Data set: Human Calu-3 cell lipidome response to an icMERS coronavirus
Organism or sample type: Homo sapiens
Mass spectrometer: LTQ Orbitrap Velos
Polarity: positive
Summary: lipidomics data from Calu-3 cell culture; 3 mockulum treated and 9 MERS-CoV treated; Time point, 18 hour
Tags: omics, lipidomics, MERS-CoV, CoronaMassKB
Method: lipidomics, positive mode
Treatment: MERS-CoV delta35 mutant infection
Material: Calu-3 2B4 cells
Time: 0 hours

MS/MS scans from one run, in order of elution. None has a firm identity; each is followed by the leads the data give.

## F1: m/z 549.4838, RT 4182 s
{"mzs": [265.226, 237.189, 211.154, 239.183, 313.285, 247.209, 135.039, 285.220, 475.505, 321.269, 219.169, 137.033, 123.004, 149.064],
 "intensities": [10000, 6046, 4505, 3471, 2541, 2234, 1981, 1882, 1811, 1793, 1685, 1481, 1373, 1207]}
Ion formula probably C35H65O4+. This scan alone may not settle the call.

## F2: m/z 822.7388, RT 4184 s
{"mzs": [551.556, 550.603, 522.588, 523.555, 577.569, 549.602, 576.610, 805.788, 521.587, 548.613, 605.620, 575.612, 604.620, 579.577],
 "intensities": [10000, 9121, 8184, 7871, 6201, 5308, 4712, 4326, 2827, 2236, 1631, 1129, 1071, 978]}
Ion formula probably C51H98NO6+. The selected precursor is its M+2 isotope peak.

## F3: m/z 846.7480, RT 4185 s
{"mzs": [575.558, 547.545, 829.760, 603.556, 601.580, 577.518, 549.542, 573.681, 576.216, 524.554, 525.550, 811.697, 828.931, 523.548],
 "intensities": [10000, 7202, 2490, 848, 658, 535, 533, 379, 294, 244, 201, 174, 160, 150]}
Ion formula C53H100NO6+; adduct and structure open. This scan alone may not settle the call.

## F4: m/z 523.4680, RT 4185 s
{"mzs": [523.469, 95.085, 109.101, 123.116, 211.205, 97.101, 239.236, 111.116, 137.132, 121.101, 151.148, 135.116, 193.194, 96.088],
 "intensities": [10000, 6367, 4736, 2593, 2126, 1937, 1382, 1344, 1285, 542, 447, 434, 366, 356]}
Ion formula probably C33H63O4+.
Annotated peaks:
  m/z 95.085 C7H11+
  m/z 97.101 C7H13+
  m/z 109.101 C8H13+
  m/z 111.116 C8H15+
  m/z 121.101 C9H13+
  m/z 123.116 C9H15+
  m/z 135.116 C10H15+
  m/z 137.132 C10H17+
  m/z 151.148 C11H19+
  m/z 193.194 C14H25+
  m/z 211.205 C14H27O+
  m/z 239.236 C16H31O+
  m/z 523.469 C33H63O4+ (precursor)

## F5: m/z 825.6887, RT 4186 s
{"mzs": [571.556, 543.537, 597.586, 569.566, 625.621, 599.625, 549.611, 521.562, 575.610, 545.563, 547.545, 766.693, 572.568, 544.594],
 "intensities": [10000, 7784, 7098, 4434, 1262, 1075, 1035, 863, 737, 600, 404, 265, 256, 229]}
Ion formula probably C51H94NaO6+. This scan alone may not settle the call.

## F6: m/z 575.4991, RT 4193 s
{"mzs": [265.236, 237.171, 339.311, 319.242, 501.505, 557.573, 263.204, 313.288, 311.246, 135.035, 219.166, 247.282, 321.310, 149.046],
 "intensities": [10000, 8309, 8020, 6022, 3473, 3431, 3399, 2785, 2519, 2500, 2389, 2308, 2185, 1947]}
Ion formula probably C37H67O4+. This scan alone may not settle the call.

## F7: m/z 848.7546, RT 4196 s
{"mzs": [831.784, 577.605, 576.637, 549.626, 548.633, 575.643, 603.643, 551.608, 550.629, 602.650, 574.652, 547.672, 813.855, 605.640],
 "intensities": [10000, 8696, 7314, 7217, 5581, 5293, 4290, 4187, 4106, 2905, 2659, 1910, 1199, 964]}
Ion formula probably C53H100NO6+. The selected precursor is its M+2 isotope peak.

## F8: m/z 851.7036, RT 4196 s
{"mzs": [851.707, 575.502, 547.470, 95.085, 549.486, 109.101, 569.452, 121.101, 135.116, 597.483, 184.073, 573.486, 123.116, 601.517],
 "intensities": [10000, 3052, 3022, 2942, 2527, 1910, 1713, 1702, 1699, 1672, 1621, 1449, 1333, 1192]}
Small ions: 135.116 C10H15+, 123.116 C9H15+, 121.101 C9H13+, 109.101 C8H13+, 95.085 C7H11+. No confident formula. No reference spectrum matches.

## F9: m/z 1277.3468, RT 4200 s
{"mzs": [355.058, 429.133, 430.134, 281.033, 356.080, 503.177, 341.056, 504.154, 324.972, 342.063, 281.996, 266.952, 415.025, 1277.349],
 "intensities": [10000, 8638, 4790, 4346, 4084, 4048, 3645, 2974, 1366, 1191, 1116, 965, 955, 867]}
Likely siloxane background ion. This scan alone may not settle the call. (p = 0.93)

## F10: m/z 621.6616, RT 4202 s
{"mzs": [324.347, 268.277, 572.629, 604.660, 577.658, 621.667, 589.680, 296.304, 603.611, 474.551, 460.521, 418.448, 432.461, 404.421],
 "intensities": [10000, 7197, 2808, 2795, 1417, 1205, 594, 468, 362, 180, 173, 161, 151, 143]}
Ion formula probably C41H85N2O+. This scan alone may not settle the call.

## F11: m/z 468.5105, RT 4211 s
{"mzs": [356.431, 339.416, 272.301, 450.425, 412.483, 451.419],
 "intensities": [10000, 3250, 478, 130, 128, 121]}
Ion formula C31H66NO+; adduct and structure open. This scan alone may not settle the call. Much of the strong signal is not assigned to this ion.

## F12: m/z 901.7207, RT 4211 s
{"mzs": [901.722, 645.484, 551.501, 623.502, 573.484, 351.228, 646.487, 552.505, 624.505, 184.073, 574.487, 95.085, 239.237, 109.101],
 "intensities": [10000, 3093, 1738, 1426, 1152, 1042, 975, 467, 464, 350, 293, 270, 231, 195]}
Ion formula probably C57H98NaO6+.
Annotated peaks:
  m/z 95.085 C7H11+
  m/z 109.101 C8H13+
  m/z 184.073 C9H12O4+•
  m/z 239.237 C16H31O+
  m/z 351.228 C22H32NaO2+
  m/z 645.484 C41H66NaO4+
  m/z 901.722 C57H98NaO6+ (precursor)

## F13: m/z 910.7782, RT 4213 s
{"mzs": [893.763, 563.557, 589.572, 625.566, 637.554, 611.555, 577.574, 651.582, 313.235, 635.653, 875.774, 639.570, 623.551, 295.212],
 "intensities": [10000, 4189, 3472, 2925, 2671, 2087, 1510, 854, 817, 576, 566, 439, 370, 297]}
Ion formula probably C58H104NO6+.

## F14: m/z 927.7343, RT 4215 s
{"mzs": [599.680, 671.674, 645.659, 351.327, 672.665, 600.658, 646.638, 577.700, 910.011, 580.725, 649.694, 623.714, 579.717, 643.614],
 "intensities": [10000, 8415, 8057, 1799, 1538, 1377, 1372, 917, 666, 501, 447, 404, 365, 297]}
Ion formula C59H100NaO6+; adduct and structure open. This scan alone may not settle the call.

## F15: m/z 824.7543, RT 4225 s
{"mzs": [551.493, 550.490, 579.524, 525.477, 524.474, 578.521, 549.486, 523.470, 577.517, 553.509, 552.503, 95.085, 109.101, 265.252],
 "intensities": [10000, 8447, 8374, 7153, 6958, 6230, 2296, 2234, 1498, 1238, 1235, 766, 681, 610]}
Ion formula probably C51H100NO6+. The selected precursor is its M+2 isotope peak.

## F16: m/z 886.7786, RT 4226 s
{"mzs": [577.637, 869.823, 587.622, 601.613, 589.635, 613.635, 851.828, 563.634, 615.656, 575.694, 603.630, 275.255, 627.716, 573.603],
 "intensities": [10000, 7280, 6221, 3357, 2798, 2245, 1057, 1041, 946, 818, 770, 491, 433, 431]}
Ion formula probably C56H104NO6+.

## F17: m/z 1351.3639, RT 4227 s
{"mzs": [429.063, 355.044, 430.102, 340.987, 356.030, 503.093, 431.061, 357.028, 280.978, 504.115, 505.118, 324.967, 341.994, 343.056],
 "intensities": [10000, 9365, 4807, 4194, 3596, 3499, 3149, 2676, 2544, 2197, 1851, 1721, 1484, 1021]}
Likely siloxane background ion. This scan alone may not settle the call. (p = 0.93)

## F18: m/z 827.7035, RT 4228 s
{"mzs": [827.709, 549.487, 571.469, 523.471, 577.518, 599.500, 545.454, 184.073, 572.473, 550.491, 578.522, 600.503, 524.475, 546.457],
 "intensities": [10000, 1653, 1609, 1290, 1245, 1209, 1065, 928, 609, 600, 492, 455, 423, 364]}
No confident formula. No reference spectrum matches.

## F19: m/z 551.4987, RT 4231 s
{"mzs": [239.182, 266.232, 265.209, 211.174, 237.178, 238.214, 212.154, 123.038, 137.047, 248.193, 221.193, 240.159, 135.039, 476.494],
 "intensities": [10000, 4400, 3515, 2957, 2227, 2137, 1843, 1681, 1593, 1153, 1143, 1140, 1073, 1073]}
Ion formula probably C35H67O4+. This scan alone may not settle the call.

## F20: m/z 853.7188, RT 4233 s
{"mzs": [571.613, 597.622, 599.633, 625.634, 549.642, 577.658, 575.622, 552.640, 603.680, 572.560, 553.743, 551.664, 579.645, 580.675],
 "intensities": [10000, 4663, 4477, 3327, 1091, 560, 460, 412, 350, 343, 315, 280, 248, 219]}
Ion formula C53H98NaO6+; adduct and structure open. This scan alone may not settle the call.

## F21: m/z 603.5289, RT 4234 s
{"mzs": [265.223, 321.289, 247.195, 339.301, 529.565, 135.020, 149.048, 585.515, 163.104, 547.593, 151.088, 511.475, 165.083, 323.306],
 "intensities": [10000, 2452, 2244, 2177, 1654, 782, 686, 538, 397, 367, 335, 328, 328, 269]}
Ion formula C39H71O4+; adduct and structure open. This scan alone may not settle the call. Much of the strong signal is not assigned to this ion.

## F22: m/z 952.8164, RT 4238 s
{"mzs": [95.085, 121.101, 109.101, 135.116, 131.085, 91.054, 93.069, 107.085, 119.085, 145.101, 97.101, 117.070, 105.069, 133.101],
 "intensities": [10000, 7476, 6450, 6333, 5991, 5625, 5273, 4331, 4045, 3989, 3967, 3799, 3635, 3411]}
Ion formula probably C61H108NO6+. Class: Glycerolipids. The selected precursor is its M+2 isotope peak. (p = 0.90)

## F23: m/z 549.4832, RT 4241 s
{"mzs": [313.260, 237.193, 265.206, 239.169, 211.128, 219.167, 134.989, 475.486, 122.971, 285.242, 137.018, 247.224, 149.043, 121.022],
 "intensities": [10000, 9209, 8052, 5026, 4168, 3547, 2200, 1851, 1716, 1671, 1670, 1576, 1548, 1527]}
Ion formula probably C35H65O4+. This scan alone may not settle the call. Much of the strong signal is not assigned to this ion.

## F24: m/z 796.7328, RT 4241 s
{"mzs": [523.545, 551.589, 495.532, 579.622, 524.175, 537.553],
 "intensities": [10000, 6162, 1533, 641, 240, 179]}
Ion formula probably C49H98NO6+.
Annotated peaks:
  m/z 523.545 C35H71O2+

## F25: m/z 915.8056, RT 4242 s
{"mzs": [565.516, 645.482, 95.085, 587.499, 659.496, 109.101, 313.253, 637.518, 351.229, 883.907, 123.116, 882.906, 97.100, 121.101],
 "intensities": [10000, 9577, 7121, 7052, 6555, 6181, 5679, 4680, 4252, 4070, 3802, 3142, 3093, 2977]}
Ion formula probably C57H107N2O6+. This ion alone may not settle the call. (p = 0.71).
Annotated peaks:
  m/z 95.085 C7H11+
  m/z 97.100 C7H13+
  m/z 109.101 C8H13+
  m/z 121.101 C9H13+
  m/z 123.116 C9H15+
  m/z 313.253 C22H33O+
  m/z 565.516 C36H69O4+

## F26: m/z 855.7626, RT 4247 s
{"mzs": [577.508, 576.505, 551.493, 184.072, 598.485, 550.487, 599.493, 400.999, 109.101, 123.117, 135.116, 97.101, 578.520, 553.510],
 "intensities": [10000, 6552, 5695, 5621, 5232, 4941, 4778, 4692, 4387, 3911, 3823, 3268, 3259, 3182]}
Small ions: 135.116 C10H15+, 123.117 C9H15+, 109.101 C8H13+, 97.101 C7H13+. No confident formula. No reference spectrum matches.

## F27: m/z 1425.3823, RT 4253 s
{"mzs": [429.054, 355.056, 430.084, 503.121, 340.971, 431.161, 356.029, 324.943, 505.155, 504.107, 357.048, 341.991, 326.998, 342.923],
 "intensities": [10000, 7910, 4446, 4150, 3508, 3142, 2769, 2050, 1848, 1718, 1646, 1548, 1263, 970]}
Likely siloxane background ion. This scan alone may not settle the call. (p = 0.93)

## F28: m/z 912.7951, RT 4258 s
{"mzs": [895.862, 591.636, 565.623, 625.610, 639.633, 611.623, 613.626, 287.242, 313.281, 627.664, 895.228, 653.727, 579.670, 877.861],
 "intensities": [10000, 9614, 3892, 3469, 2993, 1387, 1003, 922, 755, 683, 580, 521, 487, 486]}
Ion formula C58H106NO6+; adduct and structure open.

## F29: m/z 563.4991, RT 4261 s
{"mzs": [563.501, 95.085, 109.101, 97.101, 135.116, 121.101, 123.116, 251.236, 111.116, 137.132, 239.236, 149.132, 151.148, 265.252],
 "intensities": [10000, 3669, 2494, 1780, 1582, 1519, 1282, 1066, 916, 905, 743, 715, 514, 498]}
Ion formula probably C36H67O4+.
Annotated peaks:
  m/z 95.085 C7H11+
  m/z 97.101 C7H13+
  m/z 109.101 C8H13+
  m/z 111.116 C8H15+
  m/z 121.101 C9H13+
  m/z 123.116 C9H15+
  m/z 135.116 C10H15+
  m/z 137.132 C10H17+
  m/z 149.132 C11H17+
  m/z 151.148 C11H19+
  m/z 239.236 C16H31O+
  m/z 251.236 C17H31O+
  m/z 265.252 C18H33O+
  m/z 563.501 C36H67O4+ (precursor)
